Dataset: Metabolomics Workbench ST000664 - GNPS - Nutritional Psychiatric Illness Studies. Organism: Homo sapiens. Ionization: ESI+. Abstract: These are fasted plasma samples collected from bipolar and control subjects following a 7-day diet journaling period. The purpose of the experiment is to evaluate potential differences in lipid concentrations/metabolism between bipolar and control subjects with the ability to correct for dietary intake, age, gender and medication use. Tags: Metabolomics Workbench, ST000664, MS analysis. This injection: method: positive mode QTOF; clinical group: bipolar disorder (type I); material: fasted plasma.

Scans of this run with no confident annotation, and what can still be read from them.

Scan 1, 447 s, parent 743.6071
164.011; 2 | 184.075; 18 | 185.081; 4 | 213.109; 3 | 213.124; 3 | 214.110; 3 | 239.236; 4 | 262.250; 6 | 364.355; 6 | 469.347; 4 | 469.374; 5 | 470.358; 16 | 472.287; 2 | 552.504; 9 | 580.532; 9 | 584.572; 35 | 602.526; 15 (C35H73NO4P+ (C7H11NO2 lost)) | 602.587; 100 (C40H76NO2+ (C2H8NO4P lost)) | 602.656; 3 | 690.490; 2 | 700.489; 9 | 700.504; 2 | 708.572; 14 (C42H79NO5P+ (H2O + NH3 lost)) | 708.613; 7 | 725.594; 13 (C42H82N2O5P+ (H2O lost)) | 725.636; 9 | 726.492; 2 | 741.219; 2
Call: Tentative composition C42H84N2O6P+. Class: Organic phosphoric acids and derivatives. This scan alone may not settle the call.

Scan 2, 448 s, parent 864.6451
184.074; 15 (C5H15NO4P+) | 806.565; 10 | 864.646; 100 (precursor)
Call: Tentative composition C50H91NO8P+.

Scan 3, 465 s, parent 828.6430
184.073; 11 (C5H15NO4P+) | 187.007; 1 | 264.268; 2 | 282.282; 1 | 300.288; 2 | 318.306; 2 | 408.372; 1 | 630.579; 1 | 630.611; 4 | 645.503; 1 | 648.628; 21 (C42H82NO3+ (C5H9O5P lost)) | 652.588; 1 | 664.518; 1 | 664.627; 1 | 666.634; 59 | 768.509; 4 | 770.578; 3 | 770.609; 4 (C44H85NO7P+ (C3H6O lost)) | 810.635; 3 (C47H89NO7P+ (H2O lost)) | 810.675; 8 | 820.601; 1 | 825.982; 1 | 828.652; 100 (precursor)
Call: Tentative composition C47H91NO8P+.

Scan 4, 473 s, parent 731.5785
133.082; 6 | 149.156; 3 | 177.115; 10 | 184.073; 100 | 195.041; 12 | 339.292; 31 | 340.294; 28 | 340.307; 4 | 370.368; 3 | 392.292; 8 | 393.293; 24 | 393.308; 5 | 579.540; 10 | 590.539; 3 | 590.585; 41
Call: Tentative composition C41H81NO7P+. What was isolated is the M+1 isotope of that ion.

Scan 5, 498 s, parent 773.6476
184.074; 4 (C5H15NO4P+) | 264.268; 7 (C18H34N+) | 392.390; 4 (C26H50NO+) | 614.620; 32 | 632.632; 100 | 712.595; 4 | 755.640; 12 (C44H88N2O5P+ (H2O lost)) | 773.650; 95 (precursor)
Call: Tentatively the lipid PE-Cer 42:1;O2 (C44H89N2O6P, [M+H]+).

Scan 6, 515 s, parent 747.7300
100.113; 1 | 137.129; 1 | 147.114; 2 | 184.071; 3 | 189.166; 1 | 252.262; 3 | 252.285; 1 | 264.269; 18 (C18H34N+) | 282.273; 3 | 282.287; 1 | 325.211; 2 | 369.348; 12 (C22H45N2O2+) | 369.374; 1 | 370.356; 18 | 430.338; 2 | 430.353; 1 | 431.327; 4 | 600.611; 4 | 612.599; 11 | 630.618; 100 (C42H80NO2+ (C6H15NO lost)) | 648.629; 27 (C42H82NO3+ (C6H13N lost)) | 687.593; 2 | 712.572; 3 | 721.464; 1 | 747.729; 19 (precursor)
Call: Tentatively the lipid Cer 48:3;O2 (C48H91NO3, [M+NH4]+).

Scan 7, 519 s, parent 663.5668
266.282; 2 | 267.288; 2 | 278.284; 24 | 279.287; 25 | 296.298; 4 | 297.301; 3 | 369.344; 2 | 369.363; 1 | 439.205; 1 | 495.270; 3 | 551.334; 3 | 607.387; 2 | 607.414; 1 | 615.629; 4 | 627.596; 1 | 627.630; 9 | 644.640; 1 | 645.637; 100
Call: Tentative composition C45H75O3+. This scan alone may not settle the call. Some main peaks are unassigned, so the spectrum may be mixed.

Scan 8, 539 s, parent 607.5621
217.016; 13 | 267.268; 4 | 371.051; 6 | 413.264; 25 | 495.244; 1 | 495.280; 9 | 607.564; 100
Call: Tentative composition C39H75O4+. This ion alone may not settle the call.

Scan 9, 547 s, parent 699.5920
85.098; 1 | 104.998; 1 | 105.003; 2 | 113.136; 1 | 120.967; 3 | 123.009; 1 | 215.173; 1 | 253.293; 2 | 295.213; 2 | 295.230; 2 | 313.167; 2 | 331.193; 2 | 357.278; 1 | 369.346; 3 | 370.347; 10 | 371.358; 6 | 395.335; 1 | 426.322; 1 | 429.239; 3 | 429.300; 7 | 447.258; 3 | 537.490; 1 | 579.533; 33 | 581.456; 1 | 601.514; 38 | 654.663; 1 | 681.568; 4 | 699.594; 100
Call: Reads as inorganic or metal-containing ion.

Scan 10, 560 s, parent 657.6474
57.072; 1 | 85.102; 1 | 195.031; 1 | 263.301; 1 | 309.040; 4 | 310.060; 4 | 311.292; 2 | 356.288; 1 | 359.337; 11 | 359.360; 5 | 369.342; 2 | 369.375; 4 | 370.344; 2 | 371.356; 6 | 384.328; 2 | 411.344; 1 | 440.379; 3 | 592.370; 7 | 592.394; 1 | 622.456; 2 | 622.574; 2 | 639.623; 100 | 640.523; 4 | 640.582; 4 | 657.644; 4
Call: Tentative formulas, best first: C40H85N2O4+, score 0.10. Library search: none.

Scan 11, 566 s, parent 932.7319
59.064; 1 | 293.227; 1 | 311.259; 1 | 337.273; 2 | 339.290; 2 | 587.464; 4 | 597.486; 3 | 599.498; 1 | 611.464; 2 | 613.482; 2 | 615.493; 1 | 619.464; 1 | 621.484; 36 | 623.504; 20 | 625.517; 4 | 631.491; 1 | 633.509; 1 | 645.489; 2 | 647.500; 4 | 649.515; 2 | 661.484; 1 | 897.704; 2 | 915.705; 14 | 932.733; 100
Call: Tentative composition C59H98NO7+.

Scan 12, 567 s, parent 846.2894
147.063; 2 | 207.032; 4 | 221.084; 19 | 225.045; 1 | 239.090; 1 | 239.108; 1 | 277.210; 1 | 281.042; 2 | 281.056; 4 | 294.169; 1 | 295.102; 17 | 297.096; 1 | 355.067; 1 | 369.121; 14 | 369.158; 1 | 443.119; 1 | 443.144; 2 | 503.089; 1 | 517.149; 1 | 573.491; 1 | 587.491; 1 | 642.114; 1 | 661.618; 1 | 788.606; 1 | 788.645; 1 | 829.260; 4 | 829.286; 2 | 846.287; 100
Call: Reads as siloxane background ion.

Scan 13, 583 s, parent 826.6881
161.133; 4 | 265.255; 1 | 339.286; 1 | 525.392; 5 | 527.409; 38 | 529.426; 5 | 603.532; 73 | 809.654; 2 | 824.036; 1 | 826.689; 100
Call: Tentative composition C52H92NO6+.

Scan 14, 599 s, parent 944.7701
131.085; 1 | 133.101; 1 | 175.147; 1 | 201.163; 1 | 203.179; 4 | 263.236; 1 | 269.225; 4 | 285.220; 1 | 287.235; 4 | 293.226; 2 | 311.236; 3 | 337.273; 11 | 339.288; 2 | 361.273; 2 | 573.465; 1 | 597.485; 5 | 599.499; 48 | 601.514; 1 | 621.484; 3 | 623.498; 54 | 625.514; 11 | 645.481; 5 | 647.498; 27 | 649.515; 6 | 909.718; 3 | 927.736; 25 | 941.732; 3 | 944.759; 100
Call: The ion is C61H102NO6+. This scan alone may not settle the call.

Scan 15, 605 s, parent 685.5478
147.120; 1 | 243.204; 1 | 247.241; 1 | 317.210; 11 | 355.072; 1 | 356.075; 1 | 368.343; 1 | 369.353; 14 (C27H45+) | 370.356; 17 | 371.370; 1 (C27H47+) | 430.077; 1 | 430.102; 1 | 668.583; 1 | 668.606; 2 | 685.550; 100 (precursor)
Call: Probably CE 18:3;O, C45H74O3, as [M+Na]+.
